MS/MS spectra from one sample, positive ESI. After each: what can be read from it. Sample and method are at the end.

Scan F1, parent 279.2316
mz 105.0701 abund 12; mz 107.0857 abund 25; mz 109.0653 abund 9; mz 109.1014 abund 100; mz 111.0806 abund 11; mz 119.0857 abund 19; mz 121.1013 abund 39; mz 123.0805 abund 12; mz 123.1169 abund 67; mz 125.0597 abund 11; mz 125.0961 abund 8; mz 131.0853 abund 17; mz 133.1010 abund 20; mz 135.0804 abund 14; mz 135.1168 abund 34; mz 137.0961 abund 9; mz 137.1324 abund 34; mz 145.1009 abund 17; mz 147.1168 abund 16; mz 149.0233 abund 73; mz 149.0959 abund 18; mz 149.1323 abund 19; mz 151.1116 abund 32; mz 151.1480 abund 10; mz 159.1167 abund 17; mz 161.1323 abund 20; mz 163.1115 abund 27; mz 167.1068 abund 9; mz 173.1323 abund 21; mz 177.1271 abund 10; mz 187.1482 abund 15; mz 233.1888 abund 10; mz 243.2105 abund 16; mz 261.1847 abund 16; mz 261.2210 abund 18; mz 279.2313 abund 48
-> Fragments with one fitting formula: 161.1323 C12H17+, 151.1480 C11H19+, 149.1323 C11H17+, 147.1168 C11H15+, 137.1324 C10H17+, 137.0961 C9H13O+, 135.1168 C10H15+, 133.1010 C10H13+, 123.1169 C9H15+, 123.0805 C8H11O+, 119.0857 C9H11+, 111.0806 C7H11O+, 109.1014 C8H13+, 109.0653 C7H9O+, 107.0857 C8H11+, 105.0701 C8H9+. Elutes at 258 s.

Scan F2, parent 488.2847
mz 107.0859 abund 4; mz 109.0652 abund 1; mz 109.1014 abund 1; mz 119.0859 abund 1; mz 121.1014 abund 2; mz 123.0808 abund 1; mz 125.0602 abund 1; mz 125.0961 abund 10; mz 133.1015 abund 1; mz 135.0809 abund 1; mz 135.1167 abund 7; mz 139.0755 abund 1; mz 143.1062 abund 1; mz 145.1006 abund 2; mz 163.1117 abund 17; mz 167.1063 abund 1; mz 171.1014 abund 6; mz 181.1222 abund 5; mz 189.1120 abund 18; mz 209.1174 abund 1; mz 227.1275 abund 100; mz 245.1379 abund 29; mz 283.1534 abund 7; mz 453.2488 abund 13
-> Fragments with one fitting formula: 135.1167 C10H15+, 125.0961 C8H13O+. Elutes at 258 s.

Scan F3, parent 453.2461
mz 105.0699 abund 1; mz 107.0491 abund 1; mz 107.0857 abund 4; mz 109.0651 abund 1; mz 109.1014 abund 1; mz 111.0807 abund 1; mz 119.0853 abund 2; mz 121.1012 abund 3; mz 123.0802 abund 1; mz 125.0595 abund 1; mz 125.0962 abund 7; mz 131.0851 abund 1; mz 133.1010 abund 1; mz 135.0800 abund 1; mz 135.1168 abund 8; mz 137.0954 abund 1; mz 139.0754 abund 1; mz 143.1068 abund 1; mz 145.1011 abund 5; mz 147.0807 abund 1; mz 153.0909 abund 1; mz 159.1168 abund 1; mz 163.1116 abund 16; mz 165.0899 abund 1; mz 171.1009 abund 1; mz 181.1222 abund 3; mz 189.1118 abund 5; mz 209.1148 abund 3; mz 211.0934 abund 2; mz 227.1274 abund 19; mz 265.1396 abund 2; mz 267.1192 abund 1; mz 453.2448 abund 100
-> The ion at 227.1274 would be the monomer if this is a proton-bound dimer. Fragments with one fitting formula: 145.1011 C11H13+, 135.1168 C10H15+, 125.0962 C8H13O+, 119.0853 C9H11+, 111.0807 C7H11O+, 109.1014 C8H13+, 107.0857 C8H11+. Elutes at 260 s.

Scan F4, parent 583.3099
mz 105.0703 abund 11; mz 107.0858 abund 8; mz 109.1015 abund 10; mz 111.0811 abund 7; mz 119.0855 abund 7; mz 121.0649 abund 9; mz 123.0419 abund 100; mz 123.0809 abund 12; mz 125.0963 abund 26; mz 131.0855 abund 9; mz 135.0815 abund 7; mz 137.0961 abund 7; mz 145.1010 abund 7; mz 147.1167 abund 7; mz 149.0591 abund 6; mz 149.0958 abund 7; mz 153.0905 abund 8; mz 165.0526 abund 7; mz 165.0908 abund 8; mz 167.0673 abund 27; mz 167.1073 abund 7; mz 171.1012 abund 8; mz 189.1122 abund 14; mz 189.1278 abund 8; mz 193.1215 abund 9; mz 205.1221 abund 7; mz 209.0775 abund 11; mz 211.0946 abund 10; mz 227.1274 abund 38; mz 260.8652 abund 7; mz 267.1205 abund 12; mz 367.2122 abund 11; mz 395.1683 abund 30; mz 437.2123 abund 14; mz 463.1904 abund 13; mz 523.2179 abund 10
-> Fragments with one fitting formula: 167.1073 C10H15O2+, 147.1167 C11H15+, 145.1010 C11H13+, 131.0855 C10H11+, 125.0963 C8H13O+, 123.0809 C8H11O+, 121.0649 C8H9O+, 119.0855 C9H11+, 111.0811 C7H11O+, 109.1015 C8H13+, 107.0858 C8H11+, 105.0703 C8H9+. Elutes at 264 s.

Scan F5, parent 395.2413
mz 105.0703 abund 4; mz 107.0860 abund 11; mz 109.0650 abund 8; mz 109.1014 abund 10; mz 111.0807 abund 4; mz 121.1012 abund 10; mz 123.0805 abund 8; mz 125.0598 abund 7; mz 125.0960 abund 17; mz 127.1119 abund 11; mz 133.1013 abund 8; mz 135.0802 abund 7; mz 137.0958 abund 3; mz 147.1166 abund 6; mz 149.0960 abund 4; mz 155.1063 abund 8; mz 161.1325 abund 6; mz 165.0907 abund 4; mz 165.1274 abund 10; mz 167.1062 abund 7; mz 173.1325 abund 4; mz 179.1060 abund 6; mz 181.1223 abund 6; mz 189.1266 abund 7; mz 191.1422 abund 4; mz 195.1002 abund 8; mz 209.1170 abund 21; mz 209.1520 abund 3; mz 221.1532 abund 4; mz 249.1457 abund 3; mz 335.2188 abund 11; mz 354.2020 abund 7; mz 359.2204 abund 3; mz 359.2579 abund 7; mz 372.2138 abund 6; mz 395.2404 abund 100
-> Fragments with one fitting formula: 173.1325 C13H17+, 161.1325 C12H17+, 147.1166 C11H15+, 133.1013 C10H13+, 127.1119 C8H15O+, 125.0598 C7H9O2+, 123.0805 C8H11O+, 111.0807 C7H11O+, 109.1014 C8H13+, 109.0650 C7H9O+, 107.0860 C8H11+, 105.0703 C8H9+. Elutes at 264 s.

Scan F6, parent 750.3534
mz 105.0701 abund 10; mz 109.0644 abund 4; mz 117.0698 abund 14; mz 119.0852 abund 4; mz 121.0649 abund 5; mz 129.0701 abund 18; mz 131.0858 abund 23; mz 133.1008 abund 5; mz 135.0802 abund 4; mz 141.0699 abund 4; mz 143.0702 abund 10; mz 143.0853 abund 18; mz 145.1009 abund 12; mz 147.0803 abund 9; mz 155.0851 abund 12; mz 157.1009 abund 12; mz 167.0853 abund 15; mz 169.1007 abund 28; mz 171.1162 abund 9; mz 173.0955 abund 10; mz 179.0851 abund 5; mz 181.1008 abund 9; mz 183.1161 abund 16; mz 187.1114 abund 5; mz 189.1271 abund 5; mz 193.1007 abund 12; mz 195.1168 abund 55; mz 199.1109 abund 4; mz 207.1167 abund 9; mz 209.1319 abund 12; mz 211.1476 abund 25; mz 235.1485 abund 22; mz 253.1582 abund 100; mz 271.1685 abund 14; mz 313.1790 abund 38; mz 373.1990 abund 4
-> Fragments with one fitting formula: 171.1162 C13H15+, 169.1007 C13H13+, 157.1009 C12H13+, 155.0851 C12H11+, 145.1009 C11H13+, 143.0853 C11H11+, 133.1008 C10H13+, 131.0858 C10H11+, 129.0701 C10H9+, 117.0698 C9H9+, 105.0701 C8H9+. Elutes at 265 s.

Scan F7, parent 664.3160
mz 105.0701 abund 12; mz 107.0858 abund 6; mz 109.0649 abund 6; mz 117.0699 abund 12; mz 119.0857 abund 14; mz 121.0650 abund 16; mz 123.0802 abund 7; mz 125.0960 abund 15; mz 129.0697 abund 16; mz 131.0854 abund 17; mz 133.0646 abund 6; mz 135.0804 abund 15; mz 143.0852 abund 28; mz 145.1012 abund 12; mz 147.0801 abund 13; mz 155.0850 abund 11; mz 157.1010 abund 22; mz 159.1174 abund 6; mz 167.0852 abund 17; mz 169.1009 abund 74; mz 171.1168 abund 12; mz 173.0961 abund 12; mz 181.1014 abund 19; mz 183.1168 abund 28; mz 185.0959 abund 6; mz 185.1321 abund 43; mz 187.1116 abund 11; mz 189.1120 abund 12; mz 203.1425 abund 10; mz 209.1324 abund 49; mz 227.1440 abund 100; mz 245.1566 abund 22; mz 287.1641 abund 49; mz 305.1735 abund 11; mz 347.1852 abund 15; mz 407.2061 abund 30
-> Fragments with one fitting formula: 171.1168 C13H15+, 169.1009 C13H13+, 159.1174 C12H15+, 157.1010 C12H13+, 155.0850 C12H11+, 145.1012 C11H13+, 143.0852 C11H11+, 131.0854 C10H11+, 129.0697 C10H9+, 121.0650 C8H9O+, 119.0857 C9H11+, 117.0699 C9H9+, 109.0649 C7H9O+, 107.0858 C8H11+, 105.0701 C8H9+. Elutes at 265 s.

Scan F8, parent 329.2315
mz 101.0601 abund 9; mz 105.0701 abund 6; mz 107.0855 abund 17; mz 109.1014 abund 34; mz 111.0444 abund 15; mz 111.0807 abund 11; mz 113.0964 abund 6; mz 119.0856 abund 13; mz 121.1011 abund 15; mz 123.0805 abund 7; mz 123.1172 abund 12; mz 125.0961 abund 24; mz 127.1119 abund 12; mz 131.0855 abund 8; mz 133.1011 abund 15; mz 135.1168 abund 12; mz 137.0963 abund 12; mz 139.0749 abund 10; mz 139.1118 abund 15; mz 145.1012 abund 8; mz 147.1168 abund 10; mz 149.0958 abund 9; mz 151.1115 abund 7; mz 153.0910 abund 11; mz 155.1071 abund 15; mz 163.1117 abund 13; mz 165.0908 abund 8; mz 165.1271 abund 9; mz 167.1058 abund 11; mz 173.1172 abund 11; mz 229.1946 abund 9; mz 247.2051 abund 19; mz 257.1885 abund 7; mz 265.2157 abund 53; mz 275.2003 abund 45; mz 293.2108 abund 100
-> Fragments with one fitting formula: 155.1071 C9H15O2+, 147.1168 C11H15+, 145.1012 C11H13+, 139.1118 C9H15O+, 137.0963 C9H13O+, 135.1168 C10H15+, 133.1011 C10H13+, 131.0855 C10H11+, 127.1119 C8H15O+, 125.0961 C8H13O+, 123.1172 C9H15+, 123.0805 C8H11O+, 119.0856 C9H11+, 113.0964 C7H13O+, 111.0807 C7H11O+, 111.0444 C6H7O2+, 109.1014 C8H13+, 107.0855 C8H11+, 105.0701 C8H9+, 101.0601 C5H9O2+. Elutes at 265 s.

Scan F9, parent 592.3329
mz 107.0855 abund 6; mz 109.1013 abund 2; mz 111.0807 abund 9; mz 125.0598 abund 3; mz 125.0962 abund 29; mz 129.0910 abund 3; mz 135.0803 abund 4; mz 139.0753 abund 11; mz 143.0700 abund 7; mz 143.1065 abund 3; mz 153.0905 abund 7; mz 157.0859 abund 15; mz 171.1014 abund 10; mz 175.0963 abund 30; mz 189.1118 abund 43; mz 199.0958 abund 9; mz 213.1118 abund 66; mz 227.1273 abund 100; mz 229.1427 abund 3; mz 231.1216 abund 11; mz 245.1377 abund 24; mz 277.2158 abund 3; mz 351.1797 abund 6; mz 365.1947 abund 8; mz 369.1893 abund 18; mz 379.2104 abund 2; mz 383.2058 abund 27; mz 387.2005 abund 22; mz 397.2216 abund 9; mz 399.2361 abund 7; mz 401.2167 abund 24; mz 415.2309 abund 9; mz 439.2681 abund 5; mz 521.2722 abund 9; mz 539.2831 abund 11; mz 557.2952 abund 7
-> Fragments with one fitting formula: 125.0962 C8H13O+, 111.0807 C7H11O+, 107.0855 C8H11+. Elutes at 266 s.

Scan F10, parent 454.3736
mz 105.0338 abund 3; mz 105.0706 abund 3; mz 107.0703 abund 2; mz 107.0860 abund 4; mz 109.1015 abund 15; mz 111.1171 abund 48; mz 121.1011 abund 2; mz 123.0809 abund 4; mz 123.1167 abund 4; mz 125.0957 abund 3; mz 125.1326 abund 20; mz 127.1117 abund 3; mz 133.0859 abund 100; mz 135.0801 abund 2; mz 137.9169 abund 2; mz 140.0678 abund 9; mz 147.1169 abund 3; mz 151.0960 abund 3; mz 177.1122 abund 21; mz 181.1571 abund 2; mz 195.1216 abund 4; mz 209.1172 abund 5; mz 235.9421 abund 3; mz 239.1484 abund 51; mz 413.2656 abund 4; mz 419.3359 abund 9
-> Fragments with one fitting formula: 133.0859 C6H13O3+, 125.1326 C9H17+, 111.1171 C8H15+, 109.1015 C8H13+. Possible markers: 133.0859 (polyethylene glycol unit). Elutes at 267 s.

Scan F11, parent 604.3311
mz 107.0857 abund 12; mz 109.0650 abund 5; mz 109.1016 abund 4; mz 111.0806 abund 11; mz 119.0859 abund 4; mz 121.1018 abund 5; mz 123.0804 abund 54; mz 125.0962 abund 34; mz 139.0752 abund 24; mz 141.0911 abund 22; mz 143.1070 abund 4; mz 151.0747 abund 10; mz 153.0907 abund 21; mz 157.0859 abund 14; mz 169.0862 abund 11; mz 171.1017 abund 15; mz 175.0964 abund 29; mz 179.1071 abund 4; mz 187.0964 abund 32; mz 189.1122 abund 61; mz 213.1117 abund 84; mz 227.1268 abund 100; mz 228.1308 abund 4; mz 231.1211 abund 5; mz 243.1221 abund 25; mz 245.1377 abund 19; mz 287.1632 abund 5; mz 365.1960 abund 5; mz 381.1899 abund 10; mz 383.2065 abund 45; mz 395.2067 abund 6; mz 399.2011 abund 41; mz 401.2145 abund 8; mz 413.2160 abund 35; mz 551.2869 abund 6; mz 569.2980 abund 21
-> Fragments with one fitting formula: 171.1017 C9H15O3+, 157.0859 C8H13O3+, 141.0911 C8H13O2+, 125.0962 C8H13O+, 111.0806 C7H11O+, 107.0857 C8H11+. Elutes at 267 s.

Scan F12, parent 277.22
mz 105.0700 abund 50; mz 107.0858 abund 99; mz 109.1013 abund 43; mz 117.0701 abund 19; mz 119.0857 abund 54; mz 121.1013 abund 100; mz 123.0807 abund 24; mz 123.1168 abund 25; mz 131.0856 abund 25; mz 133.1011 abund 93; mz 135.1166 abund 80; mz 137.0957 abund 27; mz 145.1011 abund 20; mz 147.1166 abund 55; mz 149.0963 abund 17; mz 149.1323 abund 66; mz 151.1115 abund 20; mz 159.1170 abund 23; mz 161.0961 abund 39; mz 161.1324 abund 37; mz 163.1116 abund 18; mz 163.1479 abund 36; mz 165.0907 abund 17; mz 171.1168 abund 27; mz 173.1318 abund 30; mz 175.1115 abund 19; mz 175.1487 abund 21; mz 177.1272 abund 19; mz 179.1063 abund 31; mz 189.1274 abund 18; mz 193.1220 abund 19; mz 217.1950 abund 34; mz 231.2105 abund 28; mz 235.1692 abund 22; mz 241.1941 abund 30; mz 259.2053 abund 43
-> No annotation. Elutes at 267 s.

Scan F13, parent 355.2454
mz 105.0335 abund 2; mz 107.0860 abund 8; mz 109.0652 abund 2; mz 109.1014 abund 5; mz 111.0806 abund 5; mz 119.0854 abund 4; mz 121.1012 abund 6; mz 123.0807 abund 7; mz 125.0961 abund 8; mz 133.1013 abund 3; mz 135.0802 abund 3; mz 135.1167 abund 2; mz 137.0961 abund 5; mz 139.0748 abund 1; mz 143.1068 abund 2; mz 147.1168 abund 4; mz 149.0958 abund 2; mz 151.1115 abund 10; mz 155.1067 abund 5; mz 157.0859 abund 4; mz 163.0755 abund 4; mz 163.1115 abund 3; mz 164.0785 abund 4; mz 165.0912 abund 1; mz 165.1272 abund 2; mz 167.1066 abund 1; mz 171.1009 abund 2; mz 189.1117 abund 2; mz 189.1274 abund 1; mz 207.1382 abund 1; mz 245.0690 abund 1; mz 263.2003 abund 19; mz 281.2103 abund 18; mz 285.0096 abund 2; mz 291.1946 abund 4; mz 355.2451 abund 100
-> Fragments with one fitting formula: 155.1067 C9H15O2+, 147.1168 C11H15+, 143.1068 C8H15O2+, 137.0961 C9H13O+, 135.1167 C10H15+, 133.1013 C10H13+, 125.0961 C8H13O+, 123.0807 C8H11O+, 119.0854 C9H11+, 111.0806 C7H11O+, 109.1014 C8H13+, 109.0652 C7H9O+, 107.0860 C8H11+. Elutes at 269 s.

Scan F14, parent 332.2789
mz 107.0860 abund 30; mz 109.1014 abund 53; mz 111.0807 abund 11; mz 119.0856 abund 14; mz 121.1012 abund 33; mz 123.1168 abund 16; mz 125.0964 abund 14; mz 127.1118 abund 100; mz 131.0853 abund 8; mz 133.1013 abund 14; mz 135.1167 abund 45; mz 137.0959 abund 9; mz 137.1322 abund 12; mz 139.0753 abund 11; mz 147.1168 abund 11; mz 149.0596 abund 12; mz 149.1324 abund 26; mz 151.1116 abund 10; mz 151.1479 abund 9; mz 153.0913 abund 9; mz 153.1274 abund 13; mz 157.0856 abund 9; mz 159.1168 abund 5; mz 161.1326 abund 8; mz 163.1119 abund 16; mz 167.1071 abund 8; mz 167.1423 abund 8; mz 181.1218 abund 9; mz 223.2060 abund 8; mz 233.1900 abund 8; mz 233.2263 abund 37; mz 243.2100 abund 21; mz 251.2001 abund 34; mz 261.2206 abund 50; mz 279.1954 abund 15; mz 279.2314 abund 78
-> Fragments with one fitting formula: 131.0853 C10H11+, 127.1118 C8H15O+, 125.0964 C8H13O+, 123.1168 C9H15+, 119.0856 C9H11+, 111.0807 C7H11O+, 109.1014 C8H13+, 107.0860 C8H11+. Elutes at 270 s.

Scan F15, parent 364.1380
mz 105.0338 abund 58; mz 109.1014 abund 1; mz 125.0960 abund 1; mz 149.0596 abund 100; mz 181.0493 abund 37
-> No confident match or formula. Elutes at 271 s.

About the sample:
Organisms in the study include: Homo sapiens, Felis catus
MS platform: qExactive
Study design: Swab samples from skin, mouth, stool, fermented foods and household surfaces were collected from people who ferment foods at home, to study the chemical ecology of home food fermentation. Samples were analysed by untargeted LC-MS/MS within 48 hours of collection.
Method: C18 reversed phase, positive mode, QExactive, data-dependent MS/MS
Extract: 70% methanol swab extract
Title: Fermentation Festival Samples GNPS
Tags: Fermentation
